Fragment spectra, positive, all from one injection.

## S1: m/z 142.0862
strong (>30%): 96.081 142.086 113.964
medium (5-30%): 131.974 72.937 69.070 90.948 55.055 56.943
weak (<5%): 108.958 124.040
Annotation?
Best ion formula, uncertain: C7H12NO2+. Retention 2.6 min.
Fragment ions: 55.055 = C4H7+ loss of C3H5NO2 | 69.070 = C5H9+ loss of C2H3NO2 | 96.081 = C6H10N+ loss of CH2O2 | 142.086 = C7H12NO2+ (precursor)

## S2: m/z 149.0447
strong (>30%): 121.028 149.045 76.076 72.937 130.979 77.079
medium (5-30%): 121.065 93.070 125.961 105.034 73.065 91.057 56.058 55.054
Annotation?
Small ions: 73.065 C4H9O+. Retention 2.4 min.

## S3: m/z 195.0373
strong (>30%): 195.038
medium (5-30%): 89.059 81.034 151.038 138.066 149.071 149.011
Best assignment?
Best ion formula, uncertain: C6H8N2NaO4+. Another ion of the same compound would help confirm this. Retention 2.4 min.

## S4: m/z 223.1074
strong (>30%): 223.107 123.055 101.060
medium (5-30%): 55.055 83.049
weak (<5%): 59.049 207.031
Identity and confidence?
[M]+ of C11H15N2O3; a weak lead is 5-(3-carbamoylpyridin-1-ium-1-yl)pentanoic acid, NC(=O)c1ccc[n+](CCCCC(=O)O)c1 or something close to it. Retention 2.8 min.
Fragment ions: 55.055 = C4H7+ loss of C7H8N2O3 | 83.049 = C5H7O+ loss of C6H8N2O2 | 101.060 = C5H9O2+ loss of C6H6N2O | 123.055 = C6H7N2O+ loss of C5H8O2 | 223.107 = C11H15N2O3+ (precursor)
Candidates for C11H15N2O3 [M]+, with the chance of each: 0.48 5-(3-carbamoylpyridin-1-ium-1-yl)pentanoic acid, NC(=O)c1ccc[n+](CCCCC(=O)O)c1 | 0.12 5-(4-carbamoylpyridin-1-ium-1-yl)pentanoic acid, NC(=O)c1cc[n+](CCCCC(=O)O)cc1 | 0.40 none of these

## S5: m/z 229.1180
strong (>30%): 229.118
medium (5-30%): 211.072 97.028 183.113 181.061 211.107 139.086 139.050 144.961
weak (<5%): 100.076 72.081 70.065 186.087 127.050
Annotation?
Ion formula C10H17N2O4+; adduct and structure open. Retention 2.6 min.
Fragment ions: 70.065 = C4H8N+ loss of C6H9NO4 | 72.081 = C4H10N+ loss of C6H7NO4 | 97.028 = C5H5O2+ loss of C5H12N2O2 | 100.076 = C5H10NO+ loss of C5H7NO3 | 127.050 = C5H7N2O2+ loss of C5H10O2 | 139.050 = C6H7N2O2+ loss of C4H10O2 | 139.086 = C7H11N2O+ loss of C3H6O3 | 181.061 = C8H9N2O3+ loss of C2H8O | 183.113 = C9H15N2O2+ loss of CH2O2 | 211.107 = C10H15N2O3+ loss of H2O | 229.118 = C10H17N2O4+ (precursor)

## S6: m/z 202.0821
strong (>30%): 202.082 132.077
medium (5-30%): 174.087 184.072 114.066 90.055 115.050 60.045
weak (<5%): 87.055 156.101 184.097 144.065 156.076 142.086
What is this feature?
Precursor loses H2O to 184.072, CO to 174.087. Small ions: 174.087 C6H12N3O3+, 144.065 C6H10NO3+, 115.050 C4H7N2O2+, 114.066 C4H8N3O+, 90.055 C3H8NO2+, 87.055 C3H7N2O+, 60.045 C2H6NO+. Retention 2.5 min.

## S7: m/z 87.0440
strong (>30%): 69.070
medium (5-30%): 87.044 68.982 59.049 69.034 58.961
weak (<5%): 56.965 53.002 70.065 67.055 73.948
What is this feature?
Ion formula C4H7O2+; adduct and structure open. A better scan would help confirm this. Retention 2.4 min.

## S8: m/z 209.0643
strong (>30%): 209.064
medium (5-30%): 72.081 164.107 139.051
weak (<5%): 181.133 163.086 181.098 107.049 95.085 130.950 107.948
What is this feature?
Ion formula C6H10N4NaO3+; adduct and structure open. Another ion of the same compound would help confirm this. Retention 2.8 min.

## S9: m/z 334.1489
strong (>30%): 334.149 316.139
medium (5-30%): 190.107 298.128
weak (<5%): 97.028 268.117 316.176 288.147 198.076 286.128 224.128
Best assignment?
Best ion formula, uncertain: C13H21N5NaO4+. Another ion of the same compound would help confirm this. Retention 2.6 min.
Fragment ions: 97.028 = C5H5O2+ | 316.139 = C13H19N5NaO3+ loss of H2O | 334.149 = C13H21N5NaO4+ (precursor)

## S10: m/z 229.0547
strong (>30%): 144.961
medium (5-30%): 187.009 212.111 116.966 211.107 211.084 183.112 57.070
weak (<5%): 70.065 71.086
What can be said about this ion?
Precursor loses C3H6 to 187.009. Small ions: 57.070 C4H9+. Formula candidates: C12H15Cl2+ (38% of fragment height). Retention 2.4 min.

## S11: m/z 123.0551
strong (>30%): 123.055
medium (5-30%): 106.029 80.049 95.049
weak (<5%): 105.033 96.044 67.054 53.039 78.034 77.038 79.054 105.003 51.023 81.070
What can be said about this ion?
[M+H]+ of C6H6N2O, probably Nicotinamide, NC(=O)c1cccnc1. Retention 2.6 min.
Fragment ions: 51.023 = C4H3+ loss of C2H4N2O | 53.039 = C4H5+ loss of C2H2N2O | 67.054 = C5H7+ loss of CN2O | 78.034 = C5H4N+ loss of CH3NO | 80.049 = C5H6N+ loss of HNCO | 96.044 = C5H6NO+ loss of HCN | 106.029 = C6H4NO+ loss of NH3 | 123.055 = C6H7N2O+ (precursor)
Candidates for C6H6N2O [M+H]+, with the chance of each: 0.86 Nicotinamide, NC(=O)c1cccnc1 | 0.14 none of these

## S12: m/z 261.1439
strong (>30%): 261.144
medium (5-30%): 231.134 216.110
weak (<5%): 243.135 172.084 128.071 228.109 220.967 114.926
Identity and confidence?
Precursor loses CH2O to 231.134. Formula candidates: C11H21N2O5+ (67% of fragment height). The first would be C11H20N2O5 as [M+H]+. Assuming C11H21N2O5+: fragment formulas: 243.135 C11H19N2O4+, 231.134 C10H19N2O4+, 128.071 C6H10NO2+. Retention 2.5 min.

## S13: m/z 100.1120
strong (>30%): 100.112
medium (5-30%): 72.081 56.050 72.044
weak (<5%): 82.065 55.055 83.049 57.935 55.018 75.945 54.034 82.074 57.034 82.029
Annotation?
C6H14N+; most likely C6H13N as [M+H]+. No structure assigned. Retention 2.4 min.
Fragment ions: 55.055 = C4H7+ loss of C2H7N | 56.050 = C3H6N+ loss of C3H8 | 72.081 = C4H10N+ loss of C2H4 | 100.112 = C6H14N+ (precursor)

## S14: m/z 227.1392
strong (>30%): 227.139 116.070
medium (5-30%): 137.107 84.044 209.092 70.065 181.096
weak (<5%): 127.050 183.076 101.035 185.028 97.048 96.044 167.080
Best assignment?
C11H19N2O3+; most likely C11H18N2O3 as [M+H]+. No structure assigned. Class: Carboxylic acids and derivatives. Retention 2.7 min.
Fragment ions: 70.065 = C4H8N+ loss of C7H11NO3 | 84.044 = C4H6NO+ loss of C7H13NO2 | 96.044 = C5H6NO+ loss of C6H13NO2 | 101.035 = C3H5N2O2+ loss of C8H14O | 116.070 = C5H10NO2+ loss of C6H9NO | 127.050 = C5H7N2O2+ loss of C6H12O | 137.107 = C8H13N2+ loss of C3H6O3 | 181.096 = C9H13N2O2+ loss of C2H6O | 183.076 = C8H11N2O3+ loss of C3H8 | 227.139 = C11H19N2O3+ (precursor)

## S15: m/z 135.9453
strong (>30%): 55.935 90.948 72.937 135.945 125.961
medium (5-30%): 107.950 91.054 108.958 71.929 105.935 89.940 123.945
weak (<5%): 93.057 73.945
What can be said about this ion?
Likely inorganic or metal-containing ion. Retention 2.5 min.

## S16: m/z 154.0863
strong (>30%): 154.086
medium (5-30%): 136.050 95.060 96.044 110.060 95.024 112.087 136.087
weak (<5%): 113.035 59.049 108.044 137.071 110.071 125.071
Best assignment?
Best ion formula, uncertain: C8H12NO2+. A better scan would help confirm this. Retention 2.7 min.

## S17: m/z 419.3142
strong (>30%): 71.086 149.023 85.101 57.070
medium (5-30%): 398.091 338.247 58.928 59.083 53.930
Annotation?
C26H43O4+; most likely C26H42O4 as [M+H]+. No structure assigned. Class: Benzene and substituted derivatives. Retention 2.4 min.
Fragment ions: 57.070 = C4H9+ | 71.086 = C5H11+ | 85.101 = C6H13+ | 149.023 = C8H5O3+
Candidates for C26H42O4 [M+H]+, with the chance of each: 0.30 Diisononyl phthalate, CC(C)CCCCCCOC(=O)c1ccccc1C(=O)OCCCCCCC(C)C | 0.05 Bis(3,5,5-trimethylhexyl) phthalate, CC(CCOC(=O)c1ccccc1C(=O)OCCC(C)CC(C)(C)C)CC(C)(C)C | 0.03 bis(2,4-dimethylheptyl) benzene-1,2-dicarboxylate, CCCC(C)CC(C)COC(=O)c1ccccc1C(=O)OCC(C)CC(C)CCC | 0.62 none of these

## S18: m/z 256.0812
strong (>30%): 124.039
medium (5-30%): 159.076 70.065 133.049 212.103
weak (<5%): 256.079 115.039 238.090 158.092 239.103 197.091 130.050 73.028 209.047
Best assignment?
[M]+ of C11H14NO6, probably ribosylnicotinic acid, O=C([O-])c1ccc[n+](C2OC(CO)C(O)C2O)c1. Retention 2.5 min.
Fragment ions: 70.065 = C4H8N+ loss of C7H6O6 | 124.039 = C6H6NO2+ from *[n+]1cccc(C(=O)[O-])c1 | 133.049 = C5H9O4+ from *C1OC(CO)C(O)C1O | 256.079 = C11H14NO6+ (precursor)
Candidates for C11H13NO6 [M]+, with the chance of each: 0.80 ribosylnicotinic acid, O=C([O-])c1ccc[n+](C2OC(CO)C(O)C2O)c1 | 0.20 none of these

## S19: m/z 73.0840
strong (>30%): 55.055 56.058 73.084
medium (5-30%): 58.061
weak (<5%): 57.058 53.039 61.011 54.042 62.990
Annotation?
Ion formula C4H10N+; adduct and structure open. What was isolated is the M+1 isotope of that ion. Retention 2.6 min.

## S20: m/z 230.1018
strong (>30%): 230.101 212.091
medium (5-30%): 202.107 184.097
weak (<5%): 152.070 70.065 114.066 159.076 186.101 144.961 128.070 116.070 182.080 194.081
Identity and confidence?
Ion formula C10H16NO5+; adduct and structure open. A better scan would help confirm this. Retention 2.4 min.
Fragment ions: 70.065 = C4H8N+ loss of C6H8O5 | 116.070 = C5H10NO2+ loss of C5H6O3 | 128.070 = C6H10NO2+ loss of C4H6O3 | 152.070 = C8H10NO2+ loss of C2H6O3 | 182.080 = C9H12NO3+ loss of CH4O2 | 184.097 = C9H14NO3+ loss of CH2O2 | 194.081 = C10H12NO3+ loss of 2 H2O | 202.107 = C9H16NO4+ loss of CO | 212.091 = C10H14NO4+ loss of H2O | 230.101 = C10H16NO5+ (precursor)

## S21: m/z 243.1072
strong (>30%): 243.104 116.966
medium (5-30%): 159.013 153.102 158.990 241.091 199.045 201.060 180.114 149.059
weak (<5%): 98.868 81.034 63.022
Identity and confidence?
Precursor loses C3H6 to 201.060. Retention 2.5 min.

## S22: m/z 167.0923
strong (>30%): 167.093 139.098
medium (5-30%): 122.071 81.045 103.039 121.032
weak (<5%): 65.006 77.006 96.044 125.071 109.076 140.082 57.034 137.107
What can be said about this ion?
Tentatively 4-amino-5-formamidomethyl-2-methylpyrimidine, Cc1ncc(CNC=O)c(N)n1 (C7H10N4O, [M+H]+). Retention 2.7 min.
Fragment ions: 57.034 = C3H5O+ loss of C4H6N4 | 81.045 = C4H5N2+ loss of C3H6N2O | 96.044 = C5H6NO+ loss of C2H5N3 | 109.076 = C6H9N2+ loss of CH2N2O | 122.071 = C6H8N3+ loss of CH3NO | 125.071 = C6H9N2O+ loss of CH2N2 | 139.098 = C6H11N4+ loss of CO | 140.082 = C6H10N3O+ loss of HCN | 167.093 = C7H11N4O+ (precursor)
Candidates for C7H10N4O [M+H]+, with the chance of each: 0.61 4-amino-5-formamidomethyl-2-methylpyrimidine, Cc1ncc(CNC=O)c(N)n1 | 0.39 none of these

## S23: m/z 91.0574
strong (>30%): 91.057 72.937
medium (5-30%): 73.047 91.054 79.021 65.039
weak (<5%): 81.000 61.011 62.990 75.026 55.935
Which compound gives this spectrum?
Precursor loses H2O to 73.047. Retention 2.5 min.

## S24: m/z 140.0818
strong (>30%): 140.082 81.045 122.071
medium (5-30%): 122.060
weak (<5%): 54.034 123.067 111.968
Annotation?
[M+H]+ of C6H9N3O, probably 4-Amino-5-hydroxymethyl-2-methylpyrimidine, Cc1ncc(CO)c(=N)[nH]1. Class: Diazines. Retention 2.5 min.
Fragment ions: 81.045 = C4H5N2+ loss of C2H5NO | 122.071 = C6H8N3+ loss of H2O | 140.082 = C6H10N3O+ (precursor)
Candidates for C6H9N3O [M+H]+, with the chance of each: 0.80 4-Amino-5-hydroxymethyl-2-methylpyrimidine, Cc1ncc(CO)c(=N)[nH]1 | 0.20 none of these

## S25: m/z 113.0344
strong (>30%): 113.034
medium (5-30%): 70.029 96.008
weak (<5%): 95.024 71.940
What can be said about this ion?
[M+H]+ of C4H4N2O2, probably Uracil, O=c1cc[nH]c(=O)[nH]1. Retention 2.8 min.
Fragment ions: 70.029 = C3H4NO+ loss of HNCO | 95.024 = C4H3N2O+ loss of H2O | 96.008 = C4H2NO2+ loss of NH3 | 113.034 = C4H5N2O2+ (precursor)
Candidates for C4H4N2O2 [M+H]+, with the chance of each: 0.80 Uracil, O=c1cc[nH]c(=O)[nH]1 | 0.20 none of these

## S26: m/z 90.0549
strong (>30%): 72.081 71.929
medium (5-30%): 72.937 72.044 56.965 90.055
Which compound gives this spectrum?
Best ion formula, uncertain: C3H8NO2+. Much of the strong signal is not assigned to this ion. Retention 2.8 min.

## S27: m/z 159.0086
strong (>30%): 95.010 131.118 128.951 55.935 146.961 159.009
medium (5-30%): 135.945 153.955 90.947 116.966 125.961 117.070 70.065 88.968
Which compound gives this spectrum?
No annotation. Retention 2.7 min.

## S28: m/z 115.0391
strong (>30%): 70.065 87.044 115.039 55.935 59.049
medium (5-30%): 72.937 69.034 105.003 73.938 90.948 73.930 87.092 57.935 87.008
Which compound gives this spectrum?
Precursor loses CO to 87.044, C2H4 to 87.008, CH2O2 to 69.034. Small ions: 87.044 C4H7O2+, 87.008 C3H3O3+, 69.034 C4H5O+, 59.049 C3H7O+. Retention 2.5 min.

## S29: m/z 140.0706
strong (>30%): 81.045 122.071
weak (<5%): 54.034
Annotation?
Ion formula C7H10NO2+; adduct and structure open. Another ion of the same compound would help confirm this. Retention 2.6 min.

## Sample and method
Sample origin: Homo sapiens
Extract: lyophilized
Treatment: omnivore diet
Material: stool
Method: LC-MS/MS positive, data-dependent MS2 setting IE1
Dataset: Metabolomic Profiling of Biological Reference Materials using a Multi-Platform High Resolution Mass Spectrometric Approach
